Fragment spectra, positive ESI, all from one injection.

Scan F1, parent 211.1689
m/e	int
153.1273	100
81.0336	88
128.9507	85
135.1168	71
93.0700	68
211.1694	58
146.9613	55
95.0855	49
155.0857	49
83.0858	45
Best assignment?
C13H23O2+; most likely C13H22O2 as [M+H]+. No structure assigned. RT 5.2 min.
Peak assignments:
81.0336: C5H5O+ (C8H18O lost)
83.0858: C6H11+ (C7H12O2 lost)
93.0700: C7H9+ (C6H14O2 lost)
95.0855: C7H11+ (C6H12O2 lost)
135.1168: C10H15+ (C3H8O2 lost)
153.1273: C10H17O+ (C3H6O lost)
211.1694: C13H23O2+ (precursor)

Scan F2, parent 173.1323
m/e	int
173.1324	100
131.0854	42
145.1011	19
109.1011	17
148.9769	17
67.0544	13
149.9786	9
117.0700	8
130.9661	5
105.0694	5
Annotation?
The ion is C13H17+. This scan alone may not settle the call. RT 5.2 min.
Structure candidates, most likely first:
4,6,7-trimethyl-1,2,3,4-tetrahydronaphthalen-1-ol, Cc1cc2c(cc1C)C(O)CCC2C as [M+H-H2O]+, p=9%
2,2,4,7-tetramethyl-1,3-dihydroinden-1-ol, Cc1ccc(C)c2c1CC(C)(C)C2O as [M+H-H2O]+, p=4%
1,1,6-Trimethyl-1,2-dihydronaphthalene, Cc1ccc2c(c1)C=CCC2(C)C as [M+H]+, p=3%
other, p=84%
Peak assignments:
67.0544: C5H7+ (C8H10 lost)
105.0694: C8H9+ (C5H8 lost)
109.1011: C8H13+ (C5H4 lost)
117.0700: C9H9+ (C4H8 lost)
131.0854: C10H11+ (C3H6 lost)
145.1011: C11H13+ (C2H4 lost)
173.1324: C13H17+ (precursor)

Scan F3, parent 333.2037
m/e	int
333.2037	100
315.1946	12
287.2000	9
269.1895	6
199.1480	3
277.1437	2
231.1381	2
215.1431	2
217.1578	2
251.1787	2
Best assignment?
Precursor loses H2O to 315.1946. RT 5.2 min.

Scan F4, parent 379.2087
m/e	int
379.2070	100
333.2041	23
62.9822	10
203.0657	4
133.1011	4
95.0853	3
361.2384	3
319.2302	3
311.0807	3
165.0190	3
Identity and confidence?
Tentative composition C19H32NaO6+. RT 5.2 min.
Structure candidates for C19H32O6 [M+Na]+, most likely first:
COCCCCC=CC1CCCC1CC=CCC(O)C(O)(O)C(=O)O, p=12%
CCOCCCC=CC1CCCC1CC=CCC(O)C(O)(O)C(=O)O, p=5%
CC(C)(CCC(=O)CCCC(=O)CCC(C)(C)CC(=O)O)COC=O, p=5%
14-formyloxy-2,2,14-trimethyl-6,10-dioxopentadecanoic acid, CC(C)(CCCC(=O)CCCC(=O)CCCC(C)(C)C(=O)O)OC=O, p=4%
other, p=74%
Peak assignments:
95.0853: C7H11+
133.1011: C10H13+
165.0190: C8H5O4+
333.2041: C18H30NaO4+ (CH2O2 lost)
379.2070: C19H32NaO6+ (precursor)

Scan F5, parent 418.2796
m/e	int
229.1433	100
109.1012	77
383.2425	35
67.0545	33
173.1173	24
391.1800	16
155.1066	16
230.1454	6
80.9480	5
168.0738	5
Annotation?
Tentative composition C21H40NO7+. RT 5.2 min.
Peak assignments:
67.0545: C5H7+
109.1012: C8H13+
155.1066: C9H15O2+
173.1173: C9H17O3+
229.1433: C12H21O4+ (C9H19NO3 lost)
383.2425: C21H35O6+ (H2O + NH3 lost)

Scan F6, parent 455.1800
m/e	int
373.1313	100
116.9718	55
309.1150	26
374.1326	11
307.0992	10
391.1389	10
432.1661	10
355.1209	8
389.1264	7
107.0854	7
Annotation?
Low-mass fragments fit 107.0854 C8H11+. RT 5.3 min.

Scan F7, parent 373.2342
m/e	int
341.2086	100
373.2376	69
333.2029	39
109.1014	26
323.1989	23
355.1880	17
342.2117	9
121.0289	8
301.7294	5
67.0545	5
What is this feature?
Tentative composition C21H34NaO4+. RT 5.3 min.
Peak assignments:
67.0545: C5H7+
109.1014: C8H13+
121.0289: C7H5O2+
333.2029: C18H30NaO4+ (C3H4 lost)
341.2086: C20H30NaO3+ (CH4O lost)
373.2376: C21H34NaO4+ (precursor)

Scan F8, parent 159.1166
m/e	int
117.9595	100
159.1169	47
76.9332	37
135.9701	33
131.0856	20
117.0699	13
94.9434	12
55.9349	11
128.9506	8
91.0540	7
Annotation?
The ion is C12H15+. This scan alone may not settle the call. Some main peaks are unassigned, so the spectrum may be mixed. RT 5.3 min.

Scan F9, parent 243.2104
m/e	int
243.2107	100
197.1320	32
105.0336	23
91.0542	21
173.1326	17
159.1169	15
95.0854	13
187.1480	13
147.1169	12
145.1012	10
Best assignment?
Tentative composition C18H27+. RT 5.3 min.
Peak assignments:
91.0542: C7H7+ (C11H20 lost)
95.0854: C7H11+ (C11H16 lost)
145.1012: C11H13+ (C7H14 lost)
147.1169: C11H15+ (C7H12 lost)
159.1169: C12H15+ (C6H12 lost)
173.1326: C13H17+ (C5H10 lost)
187.1480: C14H19+ (C4H8 lost)
243.2107: C18H27+ (precursor)

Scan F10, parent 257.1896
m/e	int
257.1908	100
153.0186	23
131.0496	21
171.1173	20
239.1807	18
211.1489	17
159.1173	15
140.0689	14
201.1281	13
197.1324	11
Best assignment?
The ion is C18H25O+. RT 5.3 min.
Peak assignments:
131.0496: C9H7O+ (C9H18 lost)
159.1173: C12H15+ (C6H10O lost)
171.1173: C13H15+ (C5H10O lost)
197.1324: C15H17+ (C3H8O lost)
201.1281: C14H17O+ (C4H8 lost)
211.1489: C16H19+ (C2H6O lost)
257.1908: C18H25O+ (precursor)

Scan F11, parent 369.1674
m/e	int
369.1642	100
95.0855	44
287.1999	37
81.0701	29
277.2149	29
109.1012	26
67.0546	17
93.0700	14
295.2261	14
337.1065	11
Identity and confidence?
Low-mass fragments fit 109.1012 C8H13+, 95.0855 C7H11+, 93.0700 C7H9+, 81.0701 C6H9+, 67.0546 C5H7+. RT 5.3 min.

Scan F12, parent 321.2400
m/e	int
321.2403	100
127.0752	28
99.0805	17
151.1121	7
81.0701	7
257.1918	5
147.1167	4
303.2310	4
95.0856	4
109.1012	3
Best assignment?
Tentative composition C18H34NaO3+. This ion alone may not settle the call. RT 5.4 min.
Peak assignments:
81.0701: C6H9+
95.0856: C7H11+
99.0805: C6H11O+
109.1012: C8H13+
127.0752: C7H11O2+ (C11H23NaO lost)
147.1167: C11H15+ (C7H19NaO3 lost)
151.1121: C10H15O+ (C8H19NaO2 lost)
321.2403: C18H34NaO3+ (precursor)

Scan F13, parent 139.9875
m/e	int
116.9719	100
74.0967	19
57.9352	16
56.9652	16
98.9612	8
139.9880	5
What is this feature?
Likely inorganic or metal-containing ion. RT 5.4 min.

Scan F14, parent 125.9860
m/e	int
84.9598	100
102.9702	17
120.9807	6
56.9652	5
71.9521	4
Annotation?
Likely calcium adduct ion: CaC3H4NO2+. RT 5.4 min.

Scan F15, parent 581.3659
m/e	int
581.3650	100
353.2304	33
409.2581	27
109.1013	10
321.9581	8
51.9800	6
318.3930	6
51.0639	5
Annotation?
Low-mass fragments fit 109.1013 C8H13+. Candidate ion formulas, none certain: C30H54NaO9+ (59% of fragment height). RT 5.4 min.

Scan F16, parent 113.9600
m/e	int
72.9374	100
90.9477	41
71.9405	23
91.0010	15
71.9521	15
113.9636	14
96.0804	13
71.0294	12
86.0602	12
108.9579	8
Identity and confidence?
Likely inorganic or metal-containing ion. This scan alone may not settle the call. RT 5.4 min.

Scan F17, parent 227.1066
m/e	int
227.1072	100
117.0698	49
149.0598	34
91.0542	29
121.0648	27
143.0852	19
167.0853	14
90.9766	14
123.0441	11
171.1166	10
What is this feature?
[M+H]+ of C15H14O2; a weak lead is Pinosylvin methyl ether, COc1cc(O)cc(C=Cc2ccccc2)c1 or something close to it. RT 5.5 min.
Structure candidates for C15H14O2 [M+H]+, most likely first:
Pinosylvin methyl ether, COc1cc(O)cc(C=Cc2ccccc2)c1, p=37%
C=C1C(OC)=CC(=O)C1C=Cc1ccccc1, p=4%
5-methoxy-2-[(E)-2-phenylethenyl]phenol, COc1ccc(C=Cc2ccccc2)c(O)c1, p=3%
other, p=56%
Peak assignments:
91.0542: C7H7+ (C8H8O2 lost)
117.0698: C9H9+ (C6H6O2 lost)
121.0648: C8H9O+ (C7H6O lost)
123.0441: C7H7O2+ (C8H8 lost)
143.0852: C11H11+ (C4H4O2 lost)
149.0598: C9H9O2+ (C6H6 lost)
167.0853: C13H11+ (C2H4O2 lost)
171.1166: C13H15+ (C2O2 lost)
227.1072: C15H15O2+ (precursor)

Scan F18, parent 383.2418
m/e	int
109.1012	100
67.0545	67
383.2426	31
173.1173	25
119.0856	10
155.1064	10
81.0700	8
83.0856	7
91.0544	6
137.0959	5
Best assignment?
Tentative composition C21H35O6+. This spectrum alone may not be enough to confirm it. RT 5.5 min.
Peak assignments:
67.0545: C5H7+
81.0700: C6H9+
83.0856: C6H11+
91.0544: C7H7+
109.1012: C8H13+
119.0856: C9H11+
137.0959: C9H13O+
155.1064: C9H15O2+
173.1173: C9H17O3+
383.2426: C21H35O6+ (precursor)

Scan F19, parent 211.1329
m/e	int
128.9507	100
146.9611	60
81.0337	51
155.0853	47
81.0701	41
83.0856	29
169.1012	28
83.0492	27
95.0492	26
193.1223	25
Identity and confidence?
C12H19O3+; most likely C12H18O3 as [M+H]+. No structure assigned. RT 5.5 min.
Structure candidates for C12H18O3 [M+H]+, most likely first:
2-furan-octanoic acid, O=C(O)CCCCCCCc1ccco1, p=28%
other, p=72%
Peak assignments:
81.0337: C5H5O+ (C7H14O2 lost)
81.0701: C6H9+ (C6H10O3 lost)
83.0492: C5H7O+ (C7H12O2 lost)
83.0856: C6H11+ (C6H8O3 lost)
95.0492: C6H7O+ (C6H12O2 lost)
193.1223: C12H17O2+ (H2O lost)

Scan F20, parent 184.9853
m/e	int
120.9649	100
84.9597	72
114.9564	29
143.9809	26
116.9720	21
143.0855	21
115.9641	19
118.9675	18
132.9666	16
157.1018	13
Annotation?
Likely inorganic or metal-containing ion. RT 5.5 min.

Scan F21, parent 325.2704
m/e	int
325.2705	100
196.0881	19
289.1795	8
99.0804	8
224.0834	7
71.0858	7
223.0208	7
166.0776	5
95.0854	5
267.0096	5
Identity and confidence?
Low-mass fragments fit 99.0804 C6H11O+, 95.0854 C7H11+, 71.0858 C5H11+. RT 5.5 min.

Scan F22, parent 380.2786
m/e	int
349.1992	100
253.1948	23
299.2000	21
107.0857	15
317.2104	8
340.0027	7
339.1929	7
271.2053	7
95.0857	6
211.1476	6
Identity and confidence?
Tentative composition C22H38NO4+. Some main peaks are unassigned, so the spectrum may be mixed. RT 5.5 min.

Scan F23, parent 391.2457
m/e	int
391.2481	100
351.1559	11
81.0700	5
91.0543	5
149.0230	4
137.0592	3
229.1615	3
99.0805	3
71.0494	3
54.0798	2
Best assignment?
Low-mass fragments fit 99.0805 C6H11O+, 91.0543 C7H7+, 81.0700 C6H9+, 71.0494 C4H7O+. Commonly read as 91.0543 (benzyl or tropylium), though other structures fit. RT 5.6 min.

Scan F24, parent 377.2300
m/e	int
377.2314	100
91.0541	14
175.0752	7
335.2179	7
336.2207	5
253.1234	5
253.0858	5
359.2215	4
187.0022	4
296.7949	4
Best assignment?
Low-mass fragments fit 91.0541 C7H7+. Commonly read as 91.0541 (benzyl or tropylium), though other structures fit. RT 5.6 min.

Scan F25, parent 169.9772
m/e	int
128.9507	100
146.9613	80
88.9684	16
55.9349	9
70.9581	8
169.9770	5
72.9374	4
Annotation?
Likely inorganic or metal-containing ion. RT 5.6 min.

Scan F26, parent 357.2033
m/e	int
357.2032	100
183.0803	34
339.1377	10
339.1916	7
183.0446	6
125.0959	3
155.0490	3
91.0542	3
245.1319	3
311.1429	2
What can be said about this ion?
Tentative composition C20H30NaO4+. RT 5.6 min.
Structure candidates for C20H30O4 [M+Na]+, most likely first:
delta-12-PGJ2 (LMFA03010020), CCCCCC(O)CC=C1C(=O)C=CC1CC=CCCCC(=O)O, p=22%
other, p=78%
Peak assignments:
91.0542: C7H7+
125.0959: C8H13O+
155.0490: C11H7O+
183.0803: C13H11O+ (C7H19NaO3 lost)
357.2032: C20H30NaO4+ (precursor)

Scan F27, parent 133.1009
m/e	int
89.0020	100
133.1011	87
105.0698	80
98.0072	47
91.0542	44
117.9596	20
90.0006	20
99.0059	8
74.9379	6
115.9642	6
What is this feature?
The ion is C10H13+. RT 5.6 min.

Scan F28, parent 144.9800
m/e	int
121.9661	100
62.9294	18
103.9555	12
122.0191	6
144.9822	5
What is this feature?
Likely inorganic or metal-containing ion. RT 5.6 min.

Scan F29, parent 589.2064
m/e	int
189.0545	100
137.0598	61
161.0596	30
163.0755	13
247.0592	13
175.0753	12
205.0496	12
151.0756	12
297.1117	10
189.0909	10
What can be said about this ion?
Low-mass fragments fit 151.0756 C9H11O2+, 137.0598 C8H9O2+. RT 5.6 min.

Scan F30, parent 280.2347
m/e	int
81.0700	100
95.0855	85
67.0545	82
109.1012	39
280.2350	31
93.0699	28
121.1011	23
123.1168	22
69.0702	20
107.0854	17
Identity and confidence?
The ion is C18H31O2+. What was isolated is the M+1 isotope of that ion. RT 5.6 min.

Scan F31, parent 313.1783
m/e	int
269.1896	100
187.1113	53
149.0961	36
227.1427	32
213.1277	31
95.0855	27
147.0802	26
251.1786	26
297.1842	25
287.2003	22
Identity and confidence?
Tentative composition C20H25O3+. This scan alone may not settle the call. RT 5.6 min.
Peak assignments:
95.0855: C7H11+
147.0802: C10H11O+ (C10H14O2 lost)
149.0961: C10H13O+ (C10H12O2 lost)
187.1113: C13H15O+ (C7H10O2 lost)
213.1277: C15H17O+ (C5H8O2 lost)
227.1427: C16H19O+ (C4H6O2 lost)
251.1786: C19H23+ (CH2O3 lost)
269.1896: C19H25O+ (CO2 lost)

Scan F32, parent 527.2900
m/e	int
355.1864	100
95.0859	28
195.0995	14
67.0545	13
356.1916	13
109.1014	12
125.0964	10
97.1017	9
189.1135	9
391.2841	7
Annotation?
Low-mass fragments fit 125.0964 C8H13O+, 109.1014 C8H13+, 97.1017 C7H13+, 95.0859 C7H11+, 67.0545 C5H7+. RT 5.6 min.

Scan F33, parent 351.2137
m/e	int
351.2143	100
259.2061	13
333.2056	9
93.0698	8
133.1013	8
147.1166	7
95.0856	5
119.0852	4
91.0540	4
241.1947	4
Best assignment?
Tentative composition C18H32NaO5+. This ion alone may not settle the call. RT 5.6 min.
Peak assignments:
91.0540: C7H7+
93.0698: C7H9+
95.0856: C7H11+
119.0852: C9H11+
133.1013: C10H13+
147.1166: C11H15+
259.2061: C18H27O+ (H5NaO4 lost)
351.2143: C18H32NaO5+ (precursor)

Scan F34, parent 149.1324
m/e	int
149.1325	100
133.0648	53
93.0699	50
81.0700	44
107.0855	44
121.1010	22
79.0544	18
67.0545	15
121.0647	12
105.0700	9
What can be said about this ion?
The ion is C11H17+. RT 5.6 min.
Peak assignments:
67.0545: C5H7+ (C6H10 lost)
79.0544: C6H7+ (C5H10 lost)
81.0700: C6H9+ (C5H8 lost)
93.0699: C7H9+ (C4H8 lost)
105.0700: C8H9+ (C3H8 lost)
107.0855: C8H11+ (C3H6 lost)
121.1010: C9H13+ (C2H4 lost)
149.1325: C11H17+ (precursor)

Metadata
Mass spectrometer: Q Exactive
Preparation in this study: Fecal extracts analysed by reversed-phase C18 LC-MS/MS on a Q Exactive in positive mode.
Run type: medium control
Study: ONR Primary - Rat - fecal
Accession: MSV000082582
